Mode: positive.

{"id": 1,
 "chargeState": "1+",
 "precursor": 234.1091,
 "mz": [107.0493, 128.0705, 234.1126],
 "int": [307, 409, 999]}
C13H16NO3+; most likely C13H15NO3 as [M+H]+. No structure assigned. (p = 0.84). Elutes at 3.3 min.
Peak formulas, by exact mass: 234.1126 C13H16NO3+ (precursor); 128.0705 C6H10NO2+; 107.0493 C7H7O+

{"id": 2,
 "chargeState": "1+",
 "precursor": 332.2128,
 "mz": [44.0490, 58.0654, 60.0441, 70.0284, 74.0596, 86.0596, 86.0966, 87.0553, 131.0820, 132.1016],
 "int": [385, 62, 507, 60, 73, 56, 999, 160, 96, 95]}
Small ions: 87.0553 C3H7N2O+, 86.0966 C5H12N+, 86.0596 C4H8NO+, 74.0596 C3H8NO+, 70.0284 C3H4NO+, 60.0441 C2H6NO+, 58.0654 C3H8N+, 44.0490 C2H6N+. Commonly read as 86.0966 (leucine or isoleucine immonium), though other structures fit. Formula: undetermined. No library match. Elutes at 3.4 min.

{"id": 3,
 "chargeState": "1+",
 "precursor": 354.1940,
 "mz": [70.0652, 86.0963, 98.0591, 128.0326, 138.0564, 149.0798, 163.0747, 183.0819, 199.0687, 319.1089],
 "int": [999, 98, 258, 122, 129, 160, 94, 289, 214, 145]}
Small ions: 86.0963 C5H12N+, 70.0652 C4H8N+. Commonly read as 70.0652 (proline immonium), though other structures fit. Formula: undetermined. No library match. Elutes at 3.4 min.

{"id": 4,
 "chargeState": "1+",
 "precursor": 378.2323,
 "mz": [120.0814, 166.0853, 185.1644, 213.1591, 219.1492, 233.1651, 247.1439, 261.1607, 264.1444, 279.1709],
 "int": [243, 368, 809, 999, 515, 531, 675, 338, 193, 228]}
Small ions: 120.0814 C8H10N+. Commonly read as 120.0814 (phenylalanine immonium), though other structures fit. Formula: undetermined. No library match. Elutes at 3.4 min.

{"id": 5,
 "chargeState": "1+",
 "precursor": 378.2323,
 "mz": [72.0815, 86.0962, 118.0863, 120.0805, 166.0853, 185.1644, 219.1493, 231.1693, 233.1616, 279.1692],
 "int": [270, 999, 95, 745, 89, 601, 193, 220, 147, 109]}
Small ions: 120.0805 C8H10N+, 118.0863 C5H12NO2+, 86.0962 C5H12N+, 72.0815 C4H10N+. Commonly read as 120.0805 (phenylalanine immonium), 86.0962 (leucine or isoleucine immonium), though other structures fit. Formula: undetermined. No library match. Elutes at 3.4 min.

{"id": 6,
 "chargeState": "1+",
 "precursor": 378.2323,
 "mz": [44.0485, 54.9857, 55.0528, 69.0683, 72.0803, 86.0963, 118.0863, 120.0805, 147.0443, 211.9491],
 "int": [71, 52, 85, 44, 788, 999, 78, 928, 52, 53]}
Small ions: 120.0805 C8H10N+, 118.0863 C5H12NO2+, 86.0963 C5H12N+, 72.0803 C4H10N+, 44.0485 C2H6N+. Commonly read as 120.0805 (phenylalanine immonium), 86.0963 (leucine or isoleucine immonium), though other structures fit. Formula: undetermined. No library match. Elutes at 3.4 min.

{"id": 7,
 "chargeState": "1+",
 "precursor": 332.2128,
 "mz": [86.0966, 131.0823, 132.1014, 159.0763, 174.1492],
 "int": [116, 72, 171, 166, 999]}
Small ions: 86.0966 C5H12N+. Formula: undetermined. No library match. Elutes at 3.4 min.

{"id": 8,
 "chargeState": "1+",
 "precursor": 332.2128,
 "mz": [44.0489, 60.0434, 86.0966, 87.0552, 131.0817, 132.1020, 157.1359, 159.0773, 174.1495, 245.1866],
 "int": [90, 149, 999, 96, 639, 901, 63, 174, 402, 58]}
Small ions: 174.1495 C9H20NO2+, 132.1020 C6H14NO2+, 87.0552 C3H7N2O+, 86.0966 C5H12N+, 60.0434 C2H6NO+, 44.0489 C2H6N+. Commonly read as 86.0966 (leucine or isoleucine immonium), though other structures fit. Formula: undetermined. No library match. Elutes at 3.4 min.

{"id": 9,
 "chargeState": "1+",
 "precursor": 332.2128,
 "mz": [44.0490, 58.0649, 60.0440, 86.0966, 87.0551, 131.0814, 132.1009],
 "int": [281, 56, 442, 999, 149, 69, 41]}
Small ions: 87.0551 C3H7N2O+, 86.0966 C5H12N+, 60.0440 C2H6NO+, 58.0649 C3H8N+, 44.0490 C2H6N+. Commonly read as 86.0966 (leucine or isoleucine immonium), though other structures fit. Formula: undetermined. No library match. Elutes at 3.4 min.

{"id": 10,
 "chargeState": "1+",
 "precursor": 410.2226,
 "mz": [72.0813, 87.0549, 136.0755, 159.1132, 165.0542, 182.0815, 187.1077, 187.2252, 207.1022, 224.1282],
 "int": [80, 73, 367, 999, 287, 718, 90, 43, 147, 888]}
Small ions: 87.0549 C3H7N2O+, 72.0813 C4H10N+. Formula: undetermined. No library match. Elutes at 3.4 min.

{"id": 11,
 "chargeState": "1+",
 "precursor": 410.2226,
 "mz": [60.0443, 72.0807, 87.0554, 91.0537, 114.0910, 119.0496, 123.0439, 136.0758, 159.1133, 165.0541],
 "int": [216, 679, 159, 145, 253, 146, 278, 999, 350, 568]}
Small ions: 136.0758 C8H10NO+, 91.0537 C7H7+, 87.0554 C3H7N2O+, 72.0807 C4H10N+, 60.0443 C2H6NO+. Commonly read as 136.0758 (tyrosine immonium), though other structures fit. Formula: undetermined. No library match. Elutes at 3.4 min.

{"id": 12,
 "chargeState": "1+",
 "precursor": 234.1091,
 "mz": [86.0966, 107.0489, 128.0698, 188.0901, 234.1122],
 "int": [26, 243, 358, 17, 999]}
C13H16NO3+; most likely C13H15NO3 as [M+H]+. No structure assigned. (p = 0.83). Elutes at 3.4 min.
Peak formulas, by exact mass: 234.1122 C13H16NO3+ (precursor); 128.0698 C6H10NO2+; 107.0489 C7H7O+; 86.0966 C5H12N+

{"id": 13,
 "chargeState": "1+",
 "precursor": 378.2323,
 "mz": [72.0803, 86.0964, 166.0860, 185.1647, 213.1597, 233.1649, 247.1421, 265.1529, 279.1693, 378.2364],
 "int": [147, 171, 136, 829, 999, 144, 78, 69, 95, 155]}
Small ions: 86.0964 C5H12N+, 72.0803 C4H10N+. Commonly read as 86.0964 (leucine or isoleucine immonium), though other structures fit. Formula: undetermined. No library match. Elutes at 3.4 min.

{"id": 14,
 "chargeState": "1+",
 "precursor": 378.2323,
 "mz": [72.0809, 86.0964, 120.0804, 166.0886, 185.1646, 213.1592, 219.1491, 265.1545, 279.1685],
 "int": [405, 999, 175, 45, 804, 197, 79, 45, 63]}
Small ions: 120.0804 C8H10N+, 86.0964 C5H12N+, 72.0809 C4H10N+. Commonly read as 120.0804 (phenylalanine immonium), 86.0964 (leucine or isoleucine immonium), though other structures fit. Formula: undetermined. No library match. Elutes at 3.4 min.

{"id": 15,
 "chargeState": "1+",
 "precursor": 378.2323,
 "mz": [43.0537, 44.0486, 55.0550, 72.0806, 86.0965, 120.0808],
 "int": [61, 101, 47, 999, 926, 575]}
Small ions: 120.0808 C8H10N+, 86.0965 C5H12N+, 72.0806 C4H10N+, 44.0486 C2H6N+, 43.0537 C3H7+. Commonly read as 120.0808 (phenylalanine immonium), 86.0965 (leucine or isoleucine immonium), though other structures fit. Formula: undetermined. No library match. Elutes at 3.4 min.

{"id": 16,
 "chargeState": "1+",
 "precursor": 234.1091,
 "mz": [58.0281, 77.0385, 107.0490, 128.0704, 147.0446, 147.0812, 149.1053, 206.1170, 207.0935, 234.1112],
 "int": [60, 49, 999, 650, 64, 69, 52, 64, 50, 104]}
C13H16NO3+; most likely C13H15NO3 as [M+H]+. No structure assigned. (p = 0.82). Elutes at 3.4 min.
Peak formulas, by exact mass: 234.1112 C13H16NO3+ (precursor); 206.1170 C12H16NO2+ loss of CO; 147.0812 C10H11O+ loss of C3H5NO2; 147.0446 C9H7O2+ loss of C4H9NO; 128.0704 C6H10NO2+; 107.0490 C7H7O+; 77.0385 C6H5+; 58.0281 C2H4NO+

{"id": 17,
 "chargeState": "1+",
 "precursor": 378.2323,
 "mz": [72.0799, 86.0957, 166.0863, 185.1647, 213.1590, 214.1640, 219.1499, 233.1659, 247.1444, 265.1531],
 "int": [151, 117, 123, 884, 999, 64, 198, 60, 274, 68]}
Small ions: 86.0957 C5H12N+, 72.0799 C4H10N+. Formula: undetermined. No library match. Elutes at 3.4 min.

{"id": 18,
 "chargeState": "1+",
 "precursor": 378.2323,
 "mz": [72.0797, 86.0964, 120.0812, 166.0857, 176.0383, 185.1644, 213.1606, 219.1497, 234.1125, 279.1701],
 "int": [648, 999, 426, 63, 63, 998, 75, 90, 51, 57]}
Small ions: 120.0812 C8H10N+, 86.0964 C5H12N+, 72.0797 C4H10N+. Commonly read as 120.0812 (phenylalanine immonium), 86.0964 (leucine or isoleucine immonium), though other structures fit. Formula: undetermined. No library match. Elutes at 3.4 min.

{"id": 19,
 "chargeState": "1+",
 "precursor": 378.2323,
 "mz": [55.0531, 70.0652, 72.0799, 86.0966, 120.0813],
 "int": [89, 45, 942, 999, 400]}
Small ions: 120.0813 C8H10N+, 86.0966 C5H12N+, 72.0799 C4H10N+, 55.0531 C4H7+. Commonly read as 120.0813 (phenylalanine immonium), 86.0966 (leucine or isoleucine immonium), though other structures fit. Formula: undetermined. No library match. Elutes at 3.4 min.

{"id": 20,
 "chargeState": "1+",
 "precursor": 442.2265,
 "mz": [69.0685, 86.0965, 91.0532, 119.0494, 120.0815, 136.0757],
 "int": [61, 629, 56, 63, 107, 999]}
Ranked ion formulas (unconfirmed): C18H36NO11+ (82% of fragment height). If C18H36NO11+: peaks explained: 119.0494 C8H7O+, 91.0532 C7H7+. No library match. Elutes at 3.4 min.

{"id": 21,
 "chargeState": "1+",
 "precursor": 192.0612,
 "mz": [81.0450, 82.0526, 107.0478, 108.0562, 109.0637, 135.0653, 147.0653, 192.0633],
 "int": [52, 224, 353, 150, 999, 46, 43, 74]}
Ranked ion formulas (unconfirmed): C5H10N3O5+ (71% of fragment height). Top candidate: [M+H]+ of C5H9N3O5. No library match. Elutes at 3.5 min.

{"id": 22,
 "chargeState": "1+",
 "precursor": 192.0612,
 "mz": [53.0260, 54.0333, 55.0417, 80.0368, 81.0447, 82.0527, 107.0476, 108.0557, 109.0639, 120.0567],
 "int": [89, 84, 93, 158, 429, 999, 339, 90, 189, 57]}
Small ions: 54.0333 C3H4N+. Ranked ion formulas (unconfirmed): C5H10N3O5+ (92% of fragment height). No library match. Elutes at 3.5 min.

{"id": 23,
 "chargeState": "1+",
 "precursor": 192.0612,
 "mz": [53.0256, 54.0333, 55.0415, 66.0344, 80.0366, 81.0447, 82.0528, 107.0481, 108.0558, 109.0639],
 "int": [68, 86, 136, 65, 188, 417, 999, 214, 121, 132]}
Small ions: 66.0344 C4H4N+, 54.0333 C3H4N+. Ranked ion formulas (unconfirmed): C5H10N3O5+ (87% of fragment height). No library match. Elutes at 3.5 min.

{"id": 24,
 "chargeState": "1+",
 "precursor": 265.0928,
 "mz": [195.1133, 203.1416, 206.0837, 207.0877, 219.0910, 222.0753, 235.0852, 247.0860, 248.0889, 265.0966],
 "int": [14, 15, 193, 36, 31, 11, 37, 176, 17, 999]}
Probably not a sample metabolite as such: calcium adduct ion, CaC13H21OS+. (p = 0.64). Elutes at 3.5 min.

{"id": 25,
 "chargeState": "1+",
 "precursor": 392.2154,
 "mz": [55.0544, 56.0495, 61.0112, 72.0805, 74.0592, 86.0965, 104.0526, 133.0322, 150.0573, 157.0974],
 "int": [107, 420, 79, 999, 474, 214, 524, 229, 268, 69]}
Small ions: 86.0965 C5H12N+, 74.0592 C3H8NO+, 72.0805 C4H10N+, 56.0495 C3H6N+, 55.0544 C4H7+. Commonly read as 86.0965 (leucine or isoleucine immonium), though other structures fit. Formula: undetermined. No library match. Elutes at 3.6 min.

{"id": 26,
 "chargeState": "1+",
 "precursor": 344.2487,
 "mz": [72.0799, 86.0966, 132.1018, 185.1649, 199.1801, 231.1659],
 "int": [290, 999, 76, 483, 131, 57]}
Small ions: 86.0966 C5H12N+, 72.0799 C4H10N+. Commonly read as 86.0966 (leucine or isoleucine immonium), though other structures fit. Formula: undetermined. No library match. Elutes at 3.6 min.

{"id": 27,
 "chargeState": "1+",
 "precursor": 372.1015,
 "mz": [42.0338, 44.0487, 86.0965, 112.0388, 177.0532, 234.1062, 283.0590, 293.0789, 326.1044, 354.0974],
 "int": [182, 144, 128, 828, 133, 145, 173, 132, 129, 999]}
Small ions: 112.0388 C5H6NO2+, 86.0965 C5H12N+, 44.0487 C2H6N+, 42.0338 C2H4N+. Formula: undetermined. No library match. Elutes at 3.6 min.

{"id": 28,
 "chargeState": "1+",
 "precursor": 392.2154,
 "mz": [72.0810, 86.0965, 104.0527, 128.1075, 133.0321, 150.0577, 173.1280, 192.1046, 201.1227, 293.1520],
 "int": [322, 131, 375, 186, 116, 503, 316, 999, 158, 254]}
Small ions: 128.1075 C7H14NO+, 86.0965 C5H12N+, 72.0810 C4H10N+. Formula: undetermined. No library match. Elutes at 3.6 min.

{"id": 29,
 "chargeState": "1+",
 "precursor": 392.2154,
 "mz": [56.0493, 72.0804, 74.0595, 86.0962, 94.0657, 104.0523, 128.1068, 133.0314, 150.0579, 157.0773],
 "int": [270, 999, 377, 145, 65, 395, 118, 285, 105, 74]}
Small ions: 94.0657 C6H8N+, 86.0962 C5H12N+, 74.0595 C3H8NO+, 72.0804 C4H10N+, 56.0493 C3H6N+. Formula: undetermined. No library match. Elutes at 3.6 min.

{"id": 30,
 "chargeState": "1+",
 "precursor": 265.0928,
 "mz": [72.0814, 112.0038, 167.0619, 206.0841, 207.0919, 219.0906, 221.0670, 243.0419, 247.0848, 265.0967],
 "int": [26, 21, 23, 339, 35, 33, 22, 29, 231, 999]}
Probably not a sample metabolite as such: calcium adduct ion, CaC13H21OS+. (p = 0.64). Elutes at 3.6 min.

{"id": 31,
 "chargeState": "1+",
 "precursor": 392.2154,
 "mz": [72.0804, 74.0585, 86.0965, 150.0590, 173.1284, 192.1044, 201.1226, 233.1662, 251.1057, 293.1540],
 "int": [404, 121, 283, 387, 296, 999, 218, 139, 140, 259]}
Small ions: 86.0965 C5H12N+, 72.0804 C4H10N+. Commonly read as 86.0965 (leucine or isoleucine immonium), though other structures fit. Formula: undetermined. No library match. Elutes at 3.6 min.

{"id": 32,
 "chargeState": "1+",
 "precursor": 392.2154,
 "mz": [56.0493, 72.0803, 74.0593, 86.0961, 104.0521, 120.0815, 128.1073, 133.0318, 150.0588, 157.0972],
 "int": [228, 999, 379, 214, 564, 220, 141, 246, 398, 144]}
Small ions: 128.1073 C7H14NO+, 120.0815 C8H10N+, 86.0961 C5H12N+, 74.0593 C3H8NO+, 72.0803 C4H10N+, 56.0493 C3H6N+. Commonly read as 120.0815 (phenylalanine immonium), 86.0961 (leucine or isoleucine immonium), though other structures fit. Formula: undetermined. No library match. Elutes at 3.6 min.

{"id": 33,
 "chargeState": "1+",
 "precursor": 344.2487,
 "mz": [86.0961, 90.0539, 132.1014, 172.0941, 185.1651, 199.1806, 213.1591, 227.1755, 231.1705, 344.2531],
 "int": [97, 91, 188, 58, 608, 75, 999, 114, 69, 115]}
Small ions: 90.0539 C3H8NO2+, 86.0961 C5H12N+. Formula: undetermined. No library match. Elutes at 3.6 min.

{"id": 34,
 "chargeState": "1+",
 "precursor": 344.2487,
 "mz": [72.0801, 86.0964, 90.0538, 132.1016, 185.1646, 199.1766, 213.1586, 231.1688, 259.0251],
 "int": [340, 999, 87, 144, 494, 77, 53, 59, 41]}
Small ions: 90.0538 C3H8NO2+, 86.0964 C5H12N+, 72.0801 C4H10N+. Commonly read as 86.0964 (leucine or isoleucine immonium), though other structures fit. Formula: undetermined. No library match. Elutes at 3.6 min.

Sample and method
Organism or sample type: Penicillium atrosanguineum
Mass spectrometer: 6545 Q-TOF LC/MS
Study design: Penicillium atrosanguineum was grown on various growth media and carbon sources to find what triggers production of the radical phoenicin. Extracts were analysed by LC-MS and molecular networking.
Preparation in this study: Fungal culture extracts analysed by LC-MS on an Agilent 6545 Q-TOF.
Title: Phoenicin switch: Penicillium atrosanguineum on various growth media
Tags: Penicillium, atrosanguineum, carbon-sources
